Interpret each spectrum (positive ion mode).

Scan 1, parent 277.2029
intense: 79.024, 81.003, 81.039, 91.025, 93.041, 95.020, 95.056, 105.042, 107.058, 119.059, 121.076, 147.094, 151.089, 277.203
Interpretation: Low-mass fragments fit 121.076 C7H9N2+. RT = 5.2 min

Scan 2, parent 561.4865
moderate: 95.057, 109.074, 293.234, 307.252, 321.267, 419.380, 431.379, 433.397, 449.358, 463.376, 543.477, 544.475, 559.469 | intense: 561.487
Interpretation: Neutral losses: H2O to 543.477. RT = 5.2 min

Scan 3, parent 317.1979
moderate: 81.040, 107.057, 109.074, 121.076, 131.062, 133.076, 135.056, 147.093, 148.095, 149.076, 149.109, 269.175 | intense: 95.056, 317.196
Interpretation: Low-mass fragments fit 133.076 C8H9N2+, 121.076 C7H9N2+. RT = 5.3 min

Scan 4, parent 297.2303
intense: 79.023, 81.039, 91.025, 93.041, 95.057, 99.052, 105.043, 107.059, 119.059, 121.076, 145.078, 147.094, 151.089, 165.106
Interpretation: Low-mass fragments fit 121.076 C7H9N2+. RT = 5.3 min

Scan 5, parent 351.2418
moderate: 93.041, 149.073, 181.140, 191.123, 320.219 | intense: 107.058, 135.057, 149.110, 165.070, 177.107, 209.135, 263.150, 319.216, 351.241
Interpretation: Ion formula probably C23H31N2O+. This scan alone may not settle the call. RT = 5.3 min

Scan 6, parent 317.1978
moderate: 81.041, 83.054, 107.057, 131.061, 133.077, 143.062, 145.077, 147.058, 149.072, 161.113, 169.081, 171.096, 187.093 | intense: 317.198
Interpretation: Low-mass fragments fit 131.061 C8H7N2+. RT = 5.3 min

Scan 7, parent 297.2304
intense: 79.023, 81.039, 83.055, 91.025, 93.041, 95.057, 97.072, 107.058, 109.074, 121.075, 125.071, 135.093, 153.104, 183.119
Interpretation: Low-mass fragments fit 125.071 C6H9N2O+, 121.075 C7H9N2+. RT = 5.4 min

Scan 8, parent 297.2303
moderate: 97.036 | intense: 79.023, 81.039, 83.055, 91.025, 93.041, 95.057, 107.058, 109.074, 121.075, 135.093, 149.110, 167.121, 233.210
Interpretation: Low-mass fragments fit 121.075 C7H9N2+. RT = 5.4 min

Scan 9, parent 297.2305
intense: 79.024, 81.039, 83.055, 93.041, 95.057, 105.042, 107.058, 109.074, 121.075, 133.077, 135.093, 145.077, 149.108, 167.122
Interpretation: No annotation. RT = 5.5 min

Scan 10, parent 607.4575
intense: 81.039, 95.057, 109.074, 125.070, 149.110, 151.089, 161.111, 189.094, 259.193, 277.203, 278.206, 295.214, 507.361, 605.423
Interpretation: Not annotated. RT = 5.5 min

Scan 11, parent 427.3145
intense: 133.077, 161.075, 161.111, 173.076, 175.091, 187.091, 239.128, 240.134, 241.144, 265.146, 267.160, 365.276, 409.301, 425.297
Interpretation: No annotation. RT = 5.5 min

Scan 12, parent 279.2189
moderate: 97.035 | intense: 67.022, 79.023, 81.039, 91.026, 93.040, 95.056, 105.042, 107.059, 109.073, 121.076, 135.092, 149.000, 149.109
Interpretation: Low-mass fragments fit 121.076 C7H9N2+. RT = 5.6 min

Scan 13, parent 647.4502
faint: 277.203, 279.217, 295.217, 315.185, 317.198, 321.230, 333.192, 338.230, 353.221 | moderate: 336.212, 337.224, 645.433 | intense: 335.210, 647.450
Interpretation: Candidate ion formulas, none certain: C33H63N2O10+ (score 0.15, explains 97%). RT = 5.6 min

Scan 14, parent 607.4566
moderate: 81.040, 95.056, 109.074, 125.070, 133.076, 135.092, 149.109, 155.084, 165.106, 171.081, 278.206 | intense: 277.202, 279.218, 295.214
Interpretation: Low-mass fragments fit 135.092 C8H11N2+, 133.076 C8H9N2+. RT = 5.6 min

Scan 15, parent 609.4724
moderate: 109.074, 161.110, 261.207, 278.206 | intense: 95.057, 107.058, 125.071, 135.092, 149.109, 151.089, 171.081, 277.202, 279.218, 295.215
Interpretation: Low-mass fragments fit 135.092 C8H11N2+, 125.071 C6H9N2O+. RT = 5.6 min

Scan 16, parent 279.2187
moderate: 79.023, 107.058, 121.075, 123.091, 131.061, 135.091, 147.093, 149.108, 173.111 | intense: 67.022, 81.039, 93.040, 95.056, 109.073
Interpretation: Low-mass fragments fit 135.091 C8H11N2+, 123.091 C7H11N2+, 121.075 C7H9N2+. RT = 5.7 min

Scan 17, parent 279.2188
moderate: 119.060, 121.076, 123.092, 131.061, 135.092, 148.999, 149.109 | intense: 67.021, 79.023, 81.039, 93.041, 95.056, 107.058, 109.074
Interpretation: Low-mass fragments fit 123.092 C7H11N2+, 121.076 C7H9N2+, 119.060 C7H7N2+. RT = 5.7 min

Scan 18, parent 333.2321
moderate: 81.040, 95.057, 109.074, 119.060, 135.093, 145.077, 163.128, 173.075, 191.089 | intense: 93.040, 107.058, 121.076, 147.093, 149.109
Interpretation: Low-mass fragments fit 121.076 C7H9N2+, 119.060 C7H7N2+. RT = 5.7 min

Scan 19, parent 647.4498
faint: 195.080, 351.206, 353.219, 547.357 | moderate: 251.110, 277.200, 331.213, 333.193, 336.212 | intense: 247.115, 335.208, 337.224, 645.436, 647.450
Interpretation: Not annotated. RT = 5.8 min

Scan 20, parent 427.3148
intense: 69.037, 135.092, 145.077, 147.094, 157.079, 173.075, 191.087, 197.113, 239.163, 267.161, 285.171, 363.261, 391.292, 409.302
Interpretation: Neutral losses: H2O to 409.302, 2 H2O to 391.292. Low-mass fragments fit 135.092 C8H11N2+. RT = 5.8 min

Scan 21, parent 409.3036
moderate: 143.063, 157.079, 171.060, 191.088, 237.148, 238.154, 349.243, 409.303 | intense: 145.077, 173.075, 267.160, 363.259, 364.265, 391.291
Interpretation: Neutral losses: H2O to 391.291. RT = 5.8 min

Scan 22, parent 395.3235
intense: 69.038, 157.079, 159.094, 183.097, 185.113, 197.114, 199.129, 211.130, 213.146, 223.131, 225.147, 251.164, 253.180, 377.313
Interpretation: Neutral losses: H2O to 377.313. RT = 5.9 min

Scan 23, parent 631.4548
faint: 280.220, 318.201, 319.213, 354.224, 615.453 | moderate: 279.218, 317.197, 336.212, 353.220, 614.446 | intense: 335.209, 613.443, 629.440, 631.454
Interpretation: Ion formula probably C36H64NaO7+. RT = 5.9 min

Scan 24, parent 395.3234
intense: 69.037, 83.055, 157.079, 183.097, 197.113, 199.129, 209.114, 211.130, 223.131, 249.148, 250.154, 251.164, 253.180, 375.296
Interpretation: Not annotated. RT = 5.9 min

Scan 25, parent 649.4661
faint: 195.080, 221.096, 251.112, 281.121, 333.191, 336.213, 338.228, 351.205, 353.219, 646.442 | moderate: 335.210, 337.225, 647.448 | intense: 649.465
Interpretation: Candidate ion formulas, none certain: C33H65N2O10+ (score 0.14, explains 97%). RT = 6.0 min

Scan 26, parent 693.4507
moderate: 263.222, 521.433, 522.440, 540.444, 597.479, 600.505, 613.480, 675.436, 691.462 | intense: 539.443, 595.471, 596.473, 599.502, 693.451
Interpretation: Ion formula probably C39H66O8P+. This scan alone may not settle the call. RT = 6.0 min

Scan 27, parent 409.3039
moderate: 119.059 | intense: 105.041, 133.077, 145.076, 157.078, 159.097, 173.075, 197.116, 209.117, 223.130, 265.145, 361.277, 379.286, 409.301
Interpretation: Low-mass fragments fit 145.076 C9H9N2+. RT = 6.0 min

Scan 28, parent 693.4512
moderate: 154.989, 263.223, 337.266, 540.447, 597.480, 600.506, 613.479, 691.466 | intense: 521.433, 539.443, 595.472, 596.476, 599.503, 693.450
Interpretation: Ion formula probably C39H66O8P+. This scan alone may not settle the call. RT = 6.0 min

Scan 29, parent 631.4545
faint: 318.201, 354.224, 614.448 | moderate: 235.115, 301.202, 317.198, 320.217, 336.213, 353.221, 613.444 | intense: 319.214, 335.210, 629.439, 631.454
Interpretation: Ion formula probably C36H64NaO7+. RT = 6.0 min

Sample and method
Sample origin: Ramaria stricta
Instrument: impact HD
Setting: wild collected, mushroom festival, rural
Material: mushroom fruiting body tissue
Extract: methanol
Data set: Mount Pisgah Mushrooms 2019 Samples
